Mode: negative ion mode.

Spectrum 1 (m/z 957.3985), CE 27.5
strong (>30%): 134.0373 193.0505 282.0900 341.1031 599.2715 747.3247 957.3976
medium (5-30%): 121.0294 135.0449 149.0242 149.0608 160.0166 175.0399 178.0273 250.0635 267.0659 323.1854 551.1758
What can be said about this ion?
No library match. No confident formula.

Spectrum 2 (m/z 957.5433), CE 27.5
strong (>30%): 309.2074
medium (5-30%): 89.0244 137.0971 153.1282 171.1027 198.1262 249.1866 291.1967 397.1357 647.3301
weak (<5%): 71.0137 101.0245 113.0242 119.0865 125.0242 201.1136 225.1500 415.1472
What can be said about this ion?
Best ion formula, uncertain: C49H81O18-. (p = 0.63).
Annotated peaks: 71.0137 C3H3O2-; 89.0244 C3H5O3-; 101.0245 C4H5O3-; 137.0971 C9H13O-; 153.1282 C10H17O-; 171.1027 C9H15O3-; 249.1866 C16H25O2-; 291.1967 C18H27O3-; 309.2074 C18H29O4-; 397.1357 C15H25O12-; 415.1472 C15H27O13-; 647.3301 C31H51O14-

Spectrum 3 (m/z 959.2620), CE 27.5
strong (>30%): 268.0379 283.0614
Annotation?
Best ion formula, uncertain: C48H47O21-. (p = 0.56).
Annotated peaks: 268.0379 C15H8O5-•; 283.0614 C16H11O5-

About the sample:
Organism listed for the study: Coptis chinensis
Acquired on: Q Exactive
Title: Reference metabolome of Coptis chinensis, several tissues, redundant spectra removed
